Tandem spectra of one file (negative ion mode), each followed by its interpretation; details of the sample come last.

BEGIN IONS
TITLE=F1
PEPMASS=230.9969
91.974 21
92.028 18
95.015 19 C5H3O2-
136.017 23 C7H4O3-•
151.041 100 C8H7O3- loss of SO3
END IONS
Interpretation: Tentatively Vanillin-4-sulfate, COc1cc(C=O)ccc1OS(=O)(=O)O or a related isomer (C8H8O6S, [M-H]-). Retention 153 s. Collision energy 53.
Chance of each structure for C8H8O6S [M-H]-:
- Vanillin-4-sulfate, COc1cc(C=O)ccc1OS(=O)(=O)O (0.21)
- something else (0.79)

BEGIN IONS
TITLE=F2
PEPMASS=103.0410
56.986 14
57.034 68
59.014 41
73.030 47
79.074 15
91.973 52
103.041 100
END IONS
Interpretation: Not annotated. Retention 155 s. Collision energy 53.

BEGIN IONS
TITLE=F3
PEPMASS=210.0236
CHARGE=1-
79.958 100
80.966 7 HO3S-
91.972 8
130.068 99 C9H8N- loss of SO3
146.062 6 C9H8NO- loss of O2S
210.024 57 precursor
END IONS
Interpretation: C9H8NO3S-; most likely C9H9NO3S as [M-H]-. No structure assigned. Retention 155 s. Collision energy 53.
Chance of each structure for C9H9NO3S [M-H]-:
- 5-methyl-1H-indole-3-sulfonic acid, Cc1ccc2[nH]cc(S(=O)(=O)O)c2c1 (0.16)
- 2-methyl-1H-indole-3-sulfonic acid, Cc1[nH]c2ccccc2c1S(=O)(=O)O (0.03)
- something else (0.81)

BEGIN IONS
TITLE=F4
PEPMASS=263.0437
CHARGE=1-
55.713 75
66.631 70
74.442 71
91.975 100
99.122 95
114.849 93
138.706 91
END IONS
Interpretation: Ion formula probably C9H12ClN2O5-. This ion alone may not settle the call. Some main peaks are unassigned, so the spectrum may be mixed. Retention 159 s. Collision energy 53.

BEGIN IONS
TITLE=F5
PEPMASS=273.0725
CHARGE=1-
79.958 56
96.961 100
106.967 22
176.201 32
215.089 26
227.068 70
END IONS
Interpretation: Reads as inorganic or metal-containing ion. Retention 159 s. Collision energy 53.

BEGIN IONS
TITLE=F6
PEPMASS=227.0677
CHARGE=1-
57.912 23
66.035 84 C4H4N-
91.975 84
94.031 100 C5H4NO-
184.062 82 C8H10NO4- loss of HNCO
190.147 27
218.149 26
227.067 56 precursor
END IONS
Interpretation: Tentatively deoxyuridine, O=c1ccn(C2CC(O)C(CO)O2)c(=O)[nH]1 or a related isomer (C9H12N2O5, [M-H]-). Retention 159 s. Collision energy 53.
Chance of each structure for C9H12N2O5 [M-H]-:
- deoxyuridine, O=c1ccn(C2CC(O)C(CO)O2)c(=O)[nH]1 (0.26)
- O=c1ccn(C2COC(CO)C2O)c(=O)[nH]1 (0.04)
- something else (0.70)

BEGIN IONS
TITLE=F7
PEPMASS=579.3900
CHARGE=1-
55.019 8 C3H3O-
57.035 11 C3H5O-
59.014 62 C2H3O2-
71.014 58 C3H3O2-
72.017 9
75.009 24 C2H3O3-
81.035 12 C5H5O-
85.030 30 C4H5O2-
87.009 21 C3H3O3-
96.918 9
99.010 22 C4H3O3-
101.991 8
113.026 15
131.073 8
164.044 8
274.834 10
362.352 17
403.358 19
404.361 100
556.736 9
END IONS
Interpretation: Ion formula probably C33H55O8-. Retention 159 s. Collision energy 53.
Chance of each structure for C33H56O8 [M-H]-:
- CCCCCCCCCCCCCCCCCCCCCc1cc(O)cc(OC2OC(C(=O)O)C(O)C(O)C2O)c1 (in silico) (0.13)
- something else (0.87)

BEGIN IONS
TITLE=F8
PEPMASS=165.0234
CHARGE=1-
79.958 8
80.966 100 HO3S- loss of C5H8O
103.206 2
112.275 2
165.024 6 precursor
END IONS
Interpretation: C5H9O4S-; most likely C5H10O4S as [M-H]-. No structure assigned. Retention 159 s. Collision energy 53.

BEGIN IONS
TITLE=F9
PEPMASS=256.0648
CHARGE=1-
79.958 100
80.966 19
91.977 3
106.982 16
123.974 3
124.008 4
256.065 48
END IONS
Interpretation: Likely calcium adduct ion: CaC13H14NO2-. Retention 159 s. Collision energy 53.

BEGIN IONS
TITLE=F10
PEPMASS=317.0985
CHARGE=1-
89.025 100 C3H5O3-
146.834 34
160.843 24
264.857 26
END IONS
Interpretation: Ion formula probably C12H17N2O8-. Retention 162 s. Collision energy 53.

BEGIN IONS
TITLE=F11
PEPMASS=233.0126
79.958 14
85.902 10
93.035 12 C6H5O-
95.051 12 C6H7O-
122.039 15 C7H6O2-•
123.047 100
147.842 12
153.057 61 C8H9O3- loss of SO3
233.012 26 precursor
END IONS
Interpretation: C8H9O6S-; most likely C8H10O6S as [M-H]-. No structure assigned. Likely class: Organic sulfuric acids and derivatives. Retention 162 s. Collision energy 53.
Chance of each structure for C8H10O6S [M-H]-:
- Hydroxy Tyrosol 4-Sulfate, O=S(=O)(O)Oc1ccc(CCO)cc1O (0.12)
- Hydroxytyrosol 3'-sulfate, O=S(=O)(O)Oc1cc(CCO)ccc1O (0.06)
- O=S(=O)(O)Oc1cccc(CCO)c1O (in silico) (0.03)
- O=S(=O)(O)Oc1c(O)cccc1CCO (in silico) (0.03)
- something else (0.76)

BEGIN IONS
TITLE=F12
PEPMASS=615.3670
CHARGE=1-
82.065 22
85.029 21 C4H5O2-
91.976 77
93.955 24
158.078 24
305.719 30
349.971 32
403.358 41 C27H47O2-
579.392 100 C33H55O8- loss of HCl
594.366 29
END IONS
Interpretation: C33H56ClO8-; most likely C33H56O8 as [M+Cl]-. No structure assigned. This ion alone may not settle the call. Retention 162 s. Collision energy 53.

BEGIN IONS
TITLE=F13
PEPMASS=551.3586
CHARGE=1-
53.017 3
55.019 3
59.014 30 C2H3O2-
68.998 3
71.014 28 C3H3O2-
72.993 4 C2HO3-
75.009 14 C2H3O3-
81.035 5 C5H5O-
83.014 3 C4H3O2-
85.030 19 C4H5O2-
87.009 13 C3H3O3-
91.975 4
95.015 7 C5H3O2-
99.010 10 C4H3O3-
113.026 6
300.204 3
333.316 11
375.327 75 C25H43O2-
551.359 100 precursor
END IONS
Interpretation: Tentatively CCCCCCCCCCCCCCCCCCCc1cc(O)cc(OC2OC(C(=O)O)C(O)C(O)C2O)c1 or a related isomer (C31H52O8, [M-H]-). Retention 165 s. Collision energy 53.
Chance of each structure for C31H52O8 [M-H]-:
- CCCCCCCCCCCCCCCCCCCc1cc(O)cc(OC2OC(C(=O)O)C(O)C(O)C2O)c1 (0.67)
- something else (0.33)

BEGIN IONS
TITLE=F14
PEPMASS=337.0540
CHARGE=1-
55.019 4 C3H3O-
57.034 5 C3H5O-
59.014 39 C2H3O2-
71.014 24 C3H3O2-
73.009 7
75.009 11 C2H3O3-
85.030 23 C4H5O2-
85.078 3
87.009 7 C3H3O3-
89.025 4
93.015 4
95.015 8
99.010 7
113.026 29 C2H6FO4-
121.011 19
141.018 5 C4H4F3O2-
161.023 100 C7H4F3O-
175.026 16
337.054 40 precursor
END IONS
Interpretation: C13H12F3O7-; most likely C13H13F3O7 as [M-H]-. No structure assigned. Retention 166 s. Collision energy 53.
Chance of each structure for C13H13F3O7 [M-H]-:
- O=C(O)C1OC(Oc2cccc(C(F)(F)F)c2)C(O)C(O)C1O (in silico) (0.09)
- O=C(O)C1OC(Oc2ccc(C(F)(F)F)cc2)C(O)C(O)C1O (in silico) (0.05)
- O=C(O)C1OC(Oc2ccccc2C(F)(F)F)C(O)C(O)C1O (in silico) (0.03)
- something else (0.83)

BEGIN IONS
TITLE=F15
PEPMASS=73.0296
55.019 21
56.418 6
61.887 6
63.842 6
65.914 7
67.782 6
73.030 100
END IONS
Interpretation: C3H5O2-; most likely C3H6O2 as [M-H]-. No structure assigned. Retention 166 s. Collision energy 53.

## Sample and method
Sample origin: Rattus norvegicus
Mass spectrometer: Thermo Q Exactive Orbitrap
Time: 3 weeks treatment
Material: serum
Dose: 15 mg/kg/day
Health: control (group housed)
Treatment: fluoxetine
This injection: group: Control
Title: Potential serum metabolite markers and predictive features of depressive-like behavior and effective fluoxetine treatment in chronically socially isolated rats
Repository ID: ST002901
